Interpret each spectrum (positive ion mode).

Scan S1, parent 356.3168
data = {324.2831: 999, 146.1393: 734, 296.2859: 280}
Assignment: Ion formula probably C21H42NO3+. Some main peaks are unassigned, so the spectrum may be mixed. Retention 9.4 min.

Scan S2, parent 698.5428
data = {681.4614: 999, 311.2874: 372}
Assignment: Ion formula probably C36H76NO11+. This scan alone may not settle the call. Some main peaks are unassigned, so the spectrum may be mixed. Retention 10.6 min.

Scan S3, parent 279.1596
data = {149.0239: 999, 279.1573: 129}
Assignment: Tentatively Dibutyl phthalate, CCCCOC(=O)c1ccccc1C(=O)OCCCC or a related isomer (C16H22O4, [M+H]+). Class: Benzene and substituted derivatives. (p = 0.52). Retention 10.1 min.
Candidates for C16H22O4 [M+H]+, with the chance of each: Dibutyl phthalate, CCCCOC(=O)c1ccccc1C(=O)OCCCC, p=0.52; Diisobutyl phthalate, CC(C)COC(=O)c1ccccc1C(=O)OCC(C)C, p=0.05; Octyl hydrogen phthalate, CCCCCCCCOC(=O)c1ccccc1C(=O)O, p=0.04; not listed, p=0.39
Peak assignments: 279.1573: C16H23O4+ precursor; 149.0239: C8H5O3+

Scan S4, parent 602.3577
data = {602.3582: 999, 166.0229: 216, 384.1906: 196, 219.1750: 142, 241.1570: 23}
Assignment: Likely Cn1c(=O)n(Cc2cc(C(C)(C)C)c(O)c(C(C)(C)C)c2)c(=O)n(Cc2cc(C(C)(C)C)c(O)c(C(C)(C)C)c2)c1=O (C34H49N3O5, [M+Na]+). Class: Benzene and substituted derivatives. (p = 0.77). Retention 9.2 min.
Candidates for C34H49N3O5 [M+Na]+, with the chance of each: Cn1c(=O)n(Cc2cc(C(C)(C)C)c(O)c(C(C)(C)C)c2)c(=O)n(Cc2cc(C(C)(C)C)c(O)c(C(C)(C)C)c2)c1=O, p=0.77; not listed, p=0.23
Peak assignments: 602.3582: C34H49N3NaO5+ precursor; 384.1906: C19H27N3NaO4+; 241.1570: C15H22NaO+; 219.1750: C15H23O+; 166.0229: C4H5N3NaO3+

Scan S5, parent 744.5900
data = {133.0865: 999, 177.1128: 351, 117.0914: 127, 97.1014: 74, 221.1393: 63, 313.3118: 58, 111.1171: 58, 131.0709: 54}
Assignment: Tentative formulas, best first: C42H83NO7P+ (score 0.59, explains 92%); C44H78N3O6+ (score 0.39, explains 92%). If right, neutral C42H82NO7P, [M+H]+. If C42H83NO7P+: assigned ions: 313.3118 C20H41O2+, 131.0709 C6H11O3+, 117.0914 C6H13O2+, 111.1171 C8H15+, 97.1014 C7H13+. Retention 9.7 min.

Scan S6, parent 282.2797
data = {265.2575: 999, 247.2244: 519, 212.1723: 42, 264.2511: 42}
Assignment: Ion formula probably C18H36NO+. Some main peaks are unassigned, so the spectrum may be mixed. Retention 9.6 min.

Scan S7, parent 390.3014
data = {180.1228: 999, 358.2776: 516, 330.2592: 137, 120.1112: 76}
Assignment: Ion formula probably C24H40NO3+. This scan alone may not settle the call. Some main peaks are unassigned, so the spectrum may be mixed. Retention 9.1 min.

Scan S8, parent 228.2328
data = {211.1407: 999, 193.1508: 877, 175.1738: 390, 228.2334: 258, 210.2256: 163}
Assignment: Ion formula probably C14H30NO+. This scan alone may not settle the call. Some main peaks are unassigned, so the spectrum may be mixed. Retention 10.1 min.

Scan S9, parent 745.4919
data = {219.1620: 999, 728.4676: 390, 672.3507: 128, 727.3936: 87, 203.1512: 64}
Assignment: Tentatively CC(C)(C)c1cc(O)ccc1Cn1c(=O)n(Cc2cc(C(C)(C)C)c(O)c(C(C)(C)C)c2)c(=O)n(Cc2cc(C(C)(C)C)c(O)c(C(C)(C)C)c2)c1=O or a related isomer (C44H61N3O6, [M+NH4]+). This ion alone may not settle the call. (p = 0.51). Retention 11.0 min.
Peak assignments: 728.4676: C44H62N3O6+; 219.1620: C12H19N4+; 203.1512: C8H19N4O2+

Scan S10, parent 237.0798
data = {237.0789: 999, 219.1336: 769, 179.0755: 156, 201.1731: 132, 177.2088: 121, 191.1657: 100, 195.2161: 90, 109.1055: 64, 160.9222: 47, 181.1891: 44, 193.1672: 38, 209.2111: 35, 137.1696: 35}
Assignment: Ion formula probably C12H14ClN2O+. This scan alone may not settle the call. Retention 10.1 min.

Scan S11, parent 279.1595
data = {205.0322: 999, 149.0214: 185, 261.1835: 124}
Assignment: The ion is C16H23O4+. This scan alone may not settle the call. Some main peaks are unassigned, so the spectrum may be mixed. Retention 8.9 min.

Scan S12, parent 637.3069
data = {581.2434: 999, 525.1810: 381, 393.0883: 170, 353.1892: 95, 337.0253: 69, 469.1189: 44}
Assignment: Mass differences fit C4H8 to 581.2434. Tentative formulas, best first: C33H51O8P2+ (score 0.21, explains 96%). Retention 9.0 min.

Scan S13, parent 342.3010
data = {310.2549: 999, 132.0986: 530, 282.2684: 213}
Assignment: Ion formula probably C20H40NO3+. Some main peaks are unassigned, so the spectrum may be mixed. Retention 8.8 min.

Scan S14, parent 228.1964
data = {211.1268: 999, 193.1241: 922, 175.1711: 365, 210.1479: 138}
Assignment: The ion is C13H26NO2+. This scan alone may not settle the call. Some main peaks are unassigned, so the spectrum may be mixed. Retention 10.3 min.

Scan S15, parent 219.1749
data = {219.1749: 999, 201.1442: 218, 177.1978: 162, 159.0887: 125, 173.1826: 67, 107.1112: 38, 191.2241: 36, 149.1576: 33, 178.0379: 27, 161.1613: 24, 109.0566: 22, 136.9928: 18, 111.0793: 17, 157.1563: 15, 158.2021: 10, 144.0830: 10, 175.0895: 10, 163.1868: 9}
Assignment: Ion formula probably C15H23O+. This scan alone may not settle the call. Retention 9.3 min.

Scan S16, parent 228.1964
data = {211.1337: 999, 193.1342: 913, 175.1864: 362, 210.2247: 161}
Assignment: Ion formula probably C13H26NO2+. This scan alone may not settle the call. Some main peaks are unassigned, so the spectrum may be mixed. Retention 9.7 min.

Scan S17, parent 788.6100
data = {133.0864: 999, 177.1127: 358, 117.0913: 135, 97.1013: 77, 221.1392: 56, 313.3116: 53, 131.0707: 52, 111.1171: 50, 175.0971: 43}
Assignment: Tentatively CCCCCCCCCCCCCCCCOCCOCCOCCOCCOCCOCCOCCOCCOCCOCCOCCOCCO or a related isomer (C40H82O13, [M+NH4]+). Class: Organooxygen compounds. (p = 0.58). Retention 9.6 min.
Candidates for C40H82O13 [M+NH4]+, with the chance of each: CCCCCCCCCCCCCCCCOCCOCCOCCOCCOCCOCCOCCOCCOCCOCCOCCOCCO, p=0.58; CCCCCCCCC(CCCCCC)COCCOCCOCCOCCOCCOCCOCCOCCOCCOCCOCCOCCO, p=0.04; not listed, p=0.38
Peak assignments: 313.3116: C20H41O2+; 221.1392: C10H21O5+; 177.1127: C8H17O4+; 175.0971: C8H15O4+; 133.0864: C6H13O3+; 131.0707: C6H11O3+; 117.0913: C6H13O2+; 111.1171: C8H15+; 97.1013: C7H13+

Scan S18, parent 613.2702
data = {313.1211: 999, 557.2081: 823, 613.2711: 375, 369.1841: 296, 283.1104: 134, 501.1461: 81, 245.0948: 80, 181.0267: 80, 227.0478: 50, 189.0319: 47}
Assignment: Mass differences fit C4H8 to 557.2081. Tentative formulas, best first: C30H47O9P2+ (score 0.38, explains 100%); C35H43NaO6P+ (score 0.08, explains 100%). Retention 8.8 min.

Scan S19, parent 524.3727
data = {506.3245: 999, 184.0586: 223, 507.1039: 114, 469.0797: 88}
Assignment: Ion formula probably C26H55NO7P+. Some main peaks are unassigned, so the spectrum may be mixed. Retention 9.1 min.

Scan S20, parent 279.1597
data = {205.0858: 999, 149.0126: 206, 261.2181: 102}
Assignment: [M+H]+ of C16H22O4; probably Dibutyl phthalate, CCCCOC(=O)c1ccccc1C(=O)OCCCC or a near isomer. Class: Benzene and substituted derivatives. (p = 0.78). Retention 9.6 min.
Candidates for C16H22O4 [M+H]+, with the chance of each: Dibutyl phthalate, CCCCOC(=O)c1ccccc1C(=O)OCCCC, p=0.38; Diisobutyl phthalate, CC(C)COC(=O)c1ccccc1C(=O)OCC(C)C, p=0.11; not listed, p=0.51
Peak assignments: 205.0858: C12H13O3+

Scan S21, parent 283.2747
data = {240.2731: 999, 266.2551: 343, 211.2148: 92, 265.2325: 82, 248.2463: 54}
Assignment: Ion formula probably C17H35N2O+. This scan alone may not settle the call. Some main peaks are unassigned, so the spectrum may be mixed. Retention 9.7 min.

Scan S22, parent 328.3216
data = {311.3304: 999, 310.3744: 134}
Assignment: The ion is C20H42NO2+. Some main peaks are unassigned, so the spectrum may be mixed. Retention 10.8 min.

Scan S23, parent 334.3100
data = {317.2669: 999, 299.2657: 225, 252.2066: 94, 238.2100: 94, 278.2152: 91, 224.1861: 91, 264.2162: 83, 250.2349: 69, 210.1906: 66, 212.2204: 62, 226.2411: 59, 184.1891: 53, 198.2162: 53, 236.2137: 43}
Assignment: Ion formula probably C22H40NO+. This scan alone may not settle the call. Some main peaks are unassigned, so the spectrum may be mixed. Retention 10.7 min.

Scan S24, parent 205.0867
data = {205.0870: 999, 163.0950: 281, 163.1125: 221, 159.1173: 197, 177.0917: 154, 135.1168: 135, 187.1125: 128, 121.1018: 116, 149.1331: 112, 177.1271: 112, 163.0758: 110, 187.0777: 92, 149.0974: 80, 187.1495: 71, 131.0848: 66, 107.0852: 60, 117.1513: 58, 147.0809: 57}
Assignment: Ion formula probably C12H13O3+. This scan alone may not settle the call. Retention 9.8 min.

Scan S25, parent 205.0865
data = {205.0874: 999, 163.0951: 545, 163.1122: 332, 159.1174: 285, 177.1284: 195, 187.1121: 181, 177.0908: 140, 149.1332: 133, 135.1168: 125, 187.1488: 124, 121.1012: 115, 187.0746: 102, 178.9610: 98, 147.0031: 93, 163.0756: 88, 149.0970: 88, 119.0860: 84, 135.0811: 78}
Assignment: Ion formula probably C12H13O3+. This scan alone may not settle the call. Retention 10.3 min.

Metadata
Instrument: LTQ Velos ETD
Run type: pooled QC
Method: lipidomics LC-MS/MS positive mode
Title: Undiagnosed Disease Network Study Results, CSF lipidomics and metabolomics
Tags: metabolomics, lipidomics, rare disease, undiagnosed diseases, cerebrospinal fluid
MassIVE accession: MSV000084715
